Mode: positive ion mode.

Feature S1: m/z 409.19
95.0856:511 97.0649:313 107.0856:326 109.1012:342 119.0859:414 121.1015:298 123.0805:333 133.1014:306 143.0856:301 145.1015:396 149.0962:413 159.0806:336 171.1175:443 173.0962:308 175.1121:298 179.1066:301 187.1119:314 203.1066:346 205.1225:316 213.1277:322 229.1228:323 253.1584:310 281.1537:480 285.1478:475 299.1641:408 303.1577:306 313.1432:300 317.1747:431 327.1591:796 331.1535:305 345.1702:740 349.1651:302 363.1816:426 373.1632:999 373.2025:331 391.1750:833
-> Reads as calcium adduct ion (CaC17H36NO5Cl+). Confidence 0.52. Retention time: 400 s.

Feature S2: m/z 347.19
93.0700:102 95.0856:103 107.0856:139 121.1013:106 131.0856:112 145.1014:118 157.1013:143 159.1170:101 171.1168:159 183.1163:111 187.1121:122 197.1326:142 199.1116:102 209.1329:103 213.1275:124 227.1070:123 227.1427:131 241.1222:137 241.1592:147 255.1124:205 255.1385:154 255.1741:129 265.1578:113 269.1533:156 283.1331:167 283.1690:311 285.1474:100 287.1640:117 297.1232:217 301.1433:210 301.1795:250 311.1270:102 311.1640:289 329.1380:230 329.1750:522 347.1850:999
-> Small ions: 171.1168 C13H15+, 159.1170 C12H15+, 131.0856 C10H11+, 121.1013 C9H13+, 107.0856 C8H11+, 95.0856 C7H11+, 93.0700 C7H9+. Retention time: 401 s.

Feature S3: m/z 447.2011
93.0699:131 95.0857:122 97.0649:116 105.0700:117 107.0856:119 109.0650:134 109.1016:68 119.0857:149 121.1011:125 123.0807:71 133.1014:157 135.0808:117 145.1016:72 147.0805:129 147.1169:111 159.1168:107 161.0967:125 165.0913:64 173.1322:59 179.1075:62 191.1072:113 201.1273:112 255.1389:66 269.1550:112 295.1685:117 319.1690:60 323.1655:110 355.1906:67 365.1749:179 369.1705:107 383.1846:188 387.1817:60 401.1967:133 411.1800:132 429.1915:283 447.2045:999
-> Small ions: 173.1322 C13H17+, 165.0913 C10H13O2+, 159.1168 C12H15+, 147.1169 C11H15+, 135.0808 C9H11O+, 133.1014 C10H13+, 123.0807 C8H11O+, 121.1011 C9H13+, 119.0857 C9H11+, 109.1016 C8H13+, 109.0650 C7H9O+, 107.0856 C8H11+, 105.0700 C8H9+, 97.0649 C6H9O+, 95.0857 C7H11+, 93.0699 C7H9+. Retention time: 401 s.

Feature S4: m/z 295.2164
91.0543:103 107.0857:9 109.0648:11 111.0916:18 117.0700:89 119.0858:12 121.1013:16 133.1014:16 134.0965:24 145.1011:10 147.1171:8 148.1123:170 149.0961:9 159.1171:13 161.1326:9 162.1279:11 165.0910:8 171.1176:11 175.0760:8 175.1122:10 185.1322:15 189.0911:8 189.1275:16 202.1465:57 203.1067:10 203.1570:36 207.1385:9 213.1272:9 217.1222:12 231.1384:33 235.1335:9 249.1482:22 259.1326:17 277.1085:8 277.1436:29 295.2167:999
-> The ion at 148.1123 would be the monomer if this is a proton-bound dimer. Small ions: 171.1176 C13H15+, 162.1279 C11H16N+, 161.1326 C12H17+, 159.1171 C12H15+, 148.1123 C10H14N+, 134.0965 C9H12N+, 133.1014 C10H13+, 121.1013 C9H13+, 119.0858 C9H11+, 117.0700 C9H9+, 111.0916 C6H11N2+, 107.0857 C8H11+, 91.0543 C7H7+. Retention time: 404 s.

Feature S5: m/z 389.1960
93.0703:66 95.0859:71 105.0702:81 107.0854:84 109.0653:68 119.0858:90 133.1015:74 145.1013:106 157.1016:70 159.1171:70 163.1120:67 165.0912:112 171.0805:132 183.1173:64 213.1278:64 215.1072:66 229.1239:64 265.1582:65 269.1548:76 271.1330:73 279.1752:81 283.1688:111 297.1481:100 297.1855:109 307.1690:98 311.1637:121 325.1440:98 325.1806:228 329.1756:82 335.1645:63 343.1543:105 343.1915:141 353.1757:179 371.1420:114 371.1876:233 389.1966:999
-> Small ions: 163.1120 C11H15O+, 159.1171 C12H15+, 133.1015 C10H13+, 119.0858 C9H11+, 109.0653 C7H9O+, 107.0854 C8H11+, 105.0702 C8H9+, 95.0859 C7H11+, 93.0703 C7H9+. Retention time: 405 s.

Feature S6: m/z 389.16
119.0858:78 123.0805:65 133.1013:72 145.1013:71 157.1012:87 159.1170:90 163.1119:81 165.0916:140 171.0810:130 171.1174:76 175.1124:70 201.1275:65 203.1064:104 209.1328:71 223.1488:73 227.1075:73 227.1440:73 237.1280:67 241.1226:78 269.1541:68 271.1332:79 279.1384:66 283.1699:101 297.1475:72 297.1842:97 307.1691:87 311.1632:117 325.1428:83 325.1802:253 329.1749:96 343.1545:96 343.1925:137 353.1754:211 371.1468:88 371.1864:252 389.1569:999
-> Small ions: 171.1174 C13H15+, 165.0916 C10H13O2+, 163.1119 C11H15O+, 159.1170 C12H15+, 133.1013 C10H13+, 123.0805 C8H11O+, 119.0858 C9H11+. Retention time: 405 s.

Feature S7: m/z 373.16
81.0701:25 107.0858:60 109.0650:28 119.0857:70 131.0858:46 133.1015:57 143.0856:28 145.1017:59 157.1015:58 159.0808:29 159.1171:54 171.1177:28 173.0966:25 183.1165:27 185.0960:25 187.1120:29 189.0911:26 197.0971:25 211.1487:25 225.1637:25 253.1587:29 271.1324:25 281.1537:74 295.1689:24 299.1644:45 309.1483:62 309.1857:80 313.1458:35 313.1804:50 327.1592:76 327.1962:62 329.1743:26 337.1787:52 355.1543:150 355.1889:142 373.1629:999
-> Small ions: 159.1171 C12H15+, 143.0856 C11H11+, 133.1015 C10H13+, 131.0858 C10H11+, 119.0857 C9H11+, 109.0650 C7H9O+, 107.0858 C8H11+, 81.0701 C6H9+. Retention time: 405 s.

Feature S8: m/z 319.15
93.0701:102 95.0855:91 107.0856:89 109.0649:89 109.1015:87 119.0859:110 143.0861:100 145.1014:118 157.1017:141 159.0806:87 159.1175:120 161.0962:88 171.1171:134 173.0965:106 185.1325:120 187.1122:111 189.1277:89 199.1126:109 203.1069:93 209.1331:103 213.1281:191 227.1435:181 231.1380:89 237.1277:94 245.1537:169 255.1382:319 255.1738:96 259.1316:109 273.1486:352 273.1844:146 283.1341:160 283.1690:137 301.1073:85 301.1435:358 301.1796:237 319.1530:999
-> Small ions: 159.1175 C12H15+, 143.0861 C11H11+, 119.0859 C9H11+, 109.1015 C8H13+, 109.0649 C7H9O+, 107.0856 C8H11+, 95.0855 C7H11+, 93.0701 C7H9+. Retention time: 406 s.

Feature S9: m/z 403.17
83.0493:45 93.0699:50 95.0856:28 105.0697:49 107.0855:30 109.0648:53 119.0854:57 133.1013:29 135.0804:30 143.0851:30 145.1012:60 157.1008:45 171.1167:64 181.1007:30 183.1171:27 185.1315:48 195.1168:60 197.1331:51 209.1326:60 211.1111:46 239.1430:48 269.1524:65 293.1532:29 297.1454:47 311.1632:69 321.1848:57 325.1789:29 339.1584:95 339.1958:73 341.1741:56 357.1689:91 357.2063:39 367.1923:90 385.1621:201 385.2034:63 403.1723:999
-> Reads as calcium adduct ion (CaC17H33NO5S+). Confidence 0.62. Retention time: 407 s.

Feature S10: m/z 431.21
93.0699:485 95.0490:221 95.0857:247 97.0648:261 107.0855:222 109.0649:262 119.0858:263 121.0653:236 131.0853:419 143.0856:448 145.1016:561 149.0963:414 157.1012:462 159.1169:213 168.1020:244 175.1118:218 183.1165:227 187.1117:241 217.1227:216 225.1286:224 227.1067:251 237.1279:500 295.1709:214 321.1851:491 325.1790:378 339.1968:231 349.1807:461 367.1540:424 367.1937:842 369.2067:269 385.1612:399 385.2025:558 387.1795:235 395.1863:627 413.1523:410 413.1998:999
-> Small ions: 159.1169 C12H15+, 149.0963 C10H13O+, 143.0856 C11H11+, 131.0853 C10H11+, 121.0653 C8H9O+, 119.0858 C9H11+, 109.0649 C7H9O+, 107.0855 C8H11+, 97.0648 C6H9O+, 95.0857 C7H11+, 95.0490 C6H7O+, 93.0699 C7H9+. Retention time: 408 s.

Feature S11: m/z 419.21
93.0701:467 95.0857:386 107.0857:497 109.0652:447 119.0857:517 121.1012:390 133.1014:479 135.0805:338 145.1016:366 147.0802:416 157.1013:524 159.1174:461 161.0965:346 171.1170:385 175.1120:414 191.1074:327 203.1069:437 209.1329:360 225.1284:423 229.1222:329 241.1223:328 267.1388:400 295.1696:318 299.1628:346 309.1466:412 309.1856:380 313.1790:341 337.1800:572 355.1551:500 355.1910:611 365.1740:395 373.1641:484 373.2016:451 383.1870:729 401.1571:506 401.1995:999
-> Small ions: 171.1170 C13H15+, 159.1174 C12H15+, 147.0802 C10H11O+, 135.0805 C9H11O+, 133.1014 C10H13+, 121.1012 C9H13+, 119.0857 C9H11+, 109.0652 C7H9O+, 107.0857 C8H11+, 95.0857 C7H11+, 93.0701 C7H9+. Retention time: 409 s.

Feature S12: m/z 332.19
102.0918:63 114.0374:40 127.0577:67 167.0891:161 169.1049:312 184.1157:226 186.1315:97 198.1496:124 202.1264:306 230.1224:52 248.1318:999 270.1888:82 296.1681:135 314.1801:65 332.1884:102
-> Small ions: 102.0918 C5H12NO+. Retention time: 410 s.

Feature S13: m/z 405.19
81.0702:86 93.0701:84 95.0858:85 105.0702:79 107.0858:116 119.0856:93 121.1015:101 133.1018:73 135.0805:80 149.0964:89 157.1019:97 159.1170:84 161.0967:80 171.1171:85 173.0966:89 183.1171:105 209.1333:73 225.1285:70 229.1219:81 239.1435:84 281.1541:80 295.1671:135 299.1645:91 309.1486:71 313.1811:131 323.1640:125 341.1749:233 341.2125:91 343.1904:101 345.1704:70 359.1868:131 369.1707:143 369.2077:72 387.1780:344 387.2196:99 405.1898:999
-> Small ions: 171.1171 C13H15+, 159.1170 C12H15+, 149.0964 C10H13O+, 135.0805 C9H11O+, 133.1018 C10H13+, 121.1015 C9H13+, 119.0856 C9H11+, 107.0858 C8H11+, 105.0702 C8H9+, 95.0858 C7H11+, 93.0701 C7H9+, 81.0702 C6H9+. Retention time: 411 s.

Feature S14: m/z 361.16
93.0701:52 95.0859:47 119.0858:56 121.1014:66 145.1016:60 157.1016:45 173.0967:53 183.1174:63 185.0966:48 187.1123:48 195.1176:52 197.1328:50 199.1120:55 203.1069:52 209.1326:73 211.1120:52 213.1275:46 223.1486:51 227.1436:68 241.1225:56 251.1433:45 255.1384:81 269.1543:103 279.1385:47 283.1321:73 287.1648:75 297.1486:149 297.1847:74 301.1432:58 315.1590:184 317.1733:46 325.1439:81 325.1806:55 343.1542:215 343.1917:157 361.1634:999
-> Small ions: 121.1014 C9H13+, 119.0858 C9H11+, 95.0859 C7H11+, 93.0701 C7H9+. Retention time: 412 s.

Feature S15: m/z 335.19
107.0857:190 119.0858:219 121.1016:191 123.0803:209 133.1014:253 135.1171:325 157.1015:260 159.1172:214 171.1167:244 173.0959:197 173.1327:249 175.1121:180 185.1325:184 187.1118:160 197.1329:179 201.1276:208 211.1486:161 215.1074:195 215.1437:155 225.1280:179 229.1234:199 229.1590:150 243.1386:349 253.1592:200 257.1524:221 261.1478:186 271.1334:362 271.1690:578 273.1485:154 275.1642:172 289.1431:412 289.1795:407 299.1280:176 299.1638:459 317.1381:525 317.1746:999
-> Reads as calcium adduct ion (CaC18H31O3+). Confidence 0.65. Retention time: 414 s.

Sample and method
Source given for the study: environmental samples
MS platform: Q Exactive
Preparation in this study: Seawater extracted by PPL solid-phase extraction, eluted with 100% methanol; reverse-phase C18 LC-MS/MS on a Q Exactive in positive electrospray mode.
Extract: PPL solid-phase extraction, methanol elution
Material: seawater dissolved organic matter
Method: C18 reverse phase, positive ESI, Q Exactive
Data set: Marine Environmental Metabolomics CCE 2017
